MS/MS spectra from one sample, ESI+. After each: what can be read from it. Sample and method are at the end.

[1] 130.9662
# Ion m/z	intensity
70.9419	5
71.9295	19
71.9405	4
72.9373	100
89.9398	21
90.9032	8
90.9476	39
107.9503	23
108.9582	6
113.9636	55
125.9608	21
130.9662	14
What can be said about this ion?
Reads as inorganic or metal-containing ion. Estimated probability 0.80. RT 3 s.

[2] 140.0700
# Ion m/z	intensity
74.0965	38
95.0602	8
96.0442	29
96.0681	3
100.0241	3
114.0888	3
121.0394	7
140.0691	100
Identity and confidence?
Tentative composition C7H10NO2+. The call may need more than this one scan. RT 15 s.

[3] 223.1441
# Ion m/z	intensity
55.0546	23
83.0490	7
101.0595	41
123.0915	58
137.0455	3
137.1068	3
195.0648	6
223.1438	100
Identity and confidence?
Tentative composition C12H19N2O2+. Estimated probability 0.84. RT 35 s.
Annotated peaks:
- 55.0546 C4H7+
- 83.0490 C5H7O+
- 101.0595 C5H9O2+
- 123.0915 C7H11N2+
- 137.1068 C8H13N2+ (loss of C4H6O2)
- 223.1438 C12H19N2O2+ (precursor)

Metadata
Organism or sample type: Rattus
Mass spectrometer: Q Exactive
Preparation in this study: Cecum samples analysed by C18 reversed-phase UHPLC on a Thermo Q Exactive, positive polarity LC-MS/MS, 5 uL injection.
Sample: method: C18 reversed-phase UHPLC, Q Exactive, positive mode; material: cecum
Data set: SEED - Rat Cecum
